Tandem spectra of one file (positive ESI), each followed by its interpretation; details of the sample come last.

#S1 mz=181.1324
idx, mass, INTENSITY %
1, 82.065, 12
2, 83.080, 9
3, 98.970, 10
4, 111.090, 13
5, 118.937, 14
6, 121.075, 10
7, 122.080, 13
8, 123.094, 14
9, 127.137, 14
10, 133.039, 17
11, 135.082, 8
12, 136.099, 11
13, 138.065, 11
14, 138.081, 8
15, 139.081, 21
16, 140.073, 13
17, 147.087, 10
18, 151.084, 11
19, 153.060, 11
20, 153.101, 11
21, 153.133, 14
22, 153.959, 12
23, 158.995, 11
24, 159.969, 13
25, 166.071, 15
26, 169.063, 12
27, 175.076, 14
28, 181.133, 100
Neutral losses: C2H4 to 153.101. Tentative composition C10H17N2O+. The call may need more than this one scan. RT = 3.7 min

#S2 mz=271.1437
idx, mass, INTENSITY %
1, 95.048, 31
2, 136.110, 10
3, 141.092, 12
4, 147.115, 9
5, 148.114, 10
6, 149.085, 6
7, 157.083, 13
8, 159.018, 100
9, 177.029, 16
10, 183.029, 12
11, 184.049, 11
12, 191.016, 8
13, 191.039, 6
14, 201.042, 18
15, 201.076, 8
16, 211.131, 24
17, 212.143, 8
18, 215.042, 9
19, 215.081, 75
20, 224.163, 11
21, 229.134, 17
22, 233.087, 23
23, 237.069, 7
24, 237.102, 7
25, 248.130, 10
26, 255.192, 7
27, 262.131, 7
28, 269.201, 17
Neutral losses: C4H8 to 215.081. Formula candidates: C16H19N2O2+, score 0.57. The first would be C16H18N2O2 as [M+H]+. Under C16H19N2O2+: fragments: 237.102 C15H13N2O+, 215.081 C12H11N2O2+, 147.115 C11H15+, 95.048 C6H7O+. RT = 3.5 min

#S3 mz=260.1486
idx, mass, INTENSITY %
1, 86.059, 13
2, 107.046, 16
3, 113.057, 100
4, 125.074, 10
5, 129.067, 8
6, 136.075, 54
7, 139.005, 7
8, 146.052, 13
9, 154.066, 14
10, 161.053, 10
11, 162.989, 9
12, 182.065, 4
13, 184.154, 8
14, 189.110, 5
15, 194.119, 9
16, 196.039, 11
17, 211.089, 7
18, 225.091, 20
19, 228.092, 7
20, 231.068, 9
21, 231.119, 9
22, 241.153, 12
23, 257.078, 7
Ion C12H22NO5+, likely [M+H]+ of C12H21NO5; structure open. Much of the strong signal is not assigned to this ion. RT = 3.4 min

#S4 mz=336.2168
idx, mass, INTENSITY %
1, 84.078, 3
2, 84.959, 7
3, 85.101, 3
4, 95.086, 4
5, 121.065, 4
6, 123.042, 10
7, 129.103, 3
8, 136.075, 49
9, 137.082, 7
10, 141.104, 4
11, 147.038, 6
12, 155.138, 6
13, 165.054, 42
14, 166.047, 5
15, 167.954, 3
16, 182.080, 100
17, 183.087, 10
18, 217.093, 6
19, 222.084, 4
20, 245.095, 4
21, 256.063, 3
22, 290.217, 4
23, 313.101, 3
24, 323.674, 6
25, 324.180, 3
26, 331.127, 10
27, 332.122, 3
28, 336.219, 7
Tentatively C10:0 N-Acyl Tyrosine, CCCCCCCCCC(=O)NC(Cc1ccc(O)cc1)C(=O)O or a related isomer (C19H29NO4, [M+H]+). A better scan would help confirm this. Estimated probability 0.70. RT = 3.7 min.
Candidates for C19H29NO4 [M+H]+, with the chance of each: C10:0 N-Acyl Tyrosine, CCCCCCCCCC(=O)NC(Cc1ccc(O)cc1)C(=O)O (0.35); none of these (0.65)

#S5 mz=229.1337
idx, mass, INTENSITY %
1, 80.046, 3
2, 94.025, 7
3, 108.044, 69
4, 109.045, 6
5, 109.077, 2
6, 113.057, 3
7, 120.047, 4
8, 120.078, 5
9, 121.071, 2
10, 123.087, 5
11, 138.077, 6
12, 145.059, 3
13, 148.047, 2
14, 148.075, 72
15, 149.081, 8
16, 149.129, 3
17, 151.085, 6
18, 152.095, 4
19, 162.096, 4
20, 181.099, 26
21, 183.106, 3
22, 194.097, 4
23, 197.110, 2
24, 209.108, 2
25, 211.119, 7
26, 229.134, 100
Formula candidates: C14H17N2O+, score 0.84. The first would be C14H16N2O as [M+H]+. Under C14H17N2O+: fragments: 148.075 C9H10NO+, 108.044 C6H6NO+. RT = 3.0 min

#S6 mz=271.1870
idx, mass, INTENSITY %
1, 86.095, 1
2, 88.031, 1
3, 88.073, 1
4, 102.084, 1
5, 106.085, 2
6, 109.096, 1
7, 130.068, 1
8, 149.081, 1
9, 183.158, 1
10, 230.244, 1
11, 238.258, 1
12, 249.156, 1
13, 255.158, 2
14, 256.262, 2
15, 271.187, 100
By mass alone: 106.085 C4H12NO2+, 86.095 C5H12N+. RT = 3.3 min

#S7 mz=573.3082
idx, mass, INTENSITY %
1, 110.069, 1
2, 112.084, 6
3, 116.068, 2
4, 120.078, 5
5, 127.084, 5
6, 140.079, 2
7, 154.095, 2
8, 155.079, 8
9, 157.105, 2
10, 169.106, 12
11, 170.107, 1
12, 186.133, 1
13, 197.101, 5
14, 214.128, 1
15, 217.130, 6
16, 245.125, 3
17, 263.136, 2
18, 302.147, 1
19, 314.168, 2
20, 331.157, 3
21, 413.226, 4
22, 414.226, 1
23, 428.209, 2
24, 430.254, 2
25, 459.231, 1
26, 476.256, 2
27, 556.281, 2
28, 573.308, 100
Neutral losses: NH3 to 556.281. Tentatively NC(N)=NCCCC(N)C(=O)NCC(=O)N1CCCC1C(=O)NC(Cc1ccccc1)C(=O)N1CCCC1C(=O)O or a related isomer (C27H40N8O6, [M+H]+). Class: Polypeptides. Estimated probability 0.50. RT = 2.2 min.
Candidates for C27H40N8O6 [M+H]+, with the chance of each: NC(N)=NCCCC(N)C(=O)NCC(=O)N1CCCC1C(=O)NC(Cc1ccccc1)C(=O)N1CCCC1C(=O)O (0.10); none of these (0.90)

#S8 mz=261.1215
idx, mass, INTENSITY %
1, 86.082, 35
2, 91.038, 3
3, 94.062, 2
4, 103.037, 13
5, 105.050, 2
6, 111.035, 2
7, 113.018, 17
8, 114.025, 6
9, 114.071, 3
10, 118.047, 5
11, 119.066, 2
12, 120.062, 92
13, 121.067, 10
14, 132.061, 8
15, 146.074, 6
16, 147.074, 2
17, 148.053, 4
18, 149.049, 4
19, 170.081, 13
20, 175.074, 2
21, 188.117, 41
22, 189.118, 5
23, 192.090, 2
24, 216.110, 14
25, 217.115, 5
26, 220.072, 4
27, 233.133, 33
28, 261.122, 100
By mass alone: 170.081 C8H12NO3+, 103.037 C4H7O3+. RT = 2.8 min

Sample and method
Study organism: Escherichia coli
Acquired on: maXis 4G
Sample metadata: medium: tryptic soy broth; extract: solid-phase extraction, methanol eluate; material: culture supernatant
Study: AMG Bloom Attack
Tags: bacteria, cultures, bloom
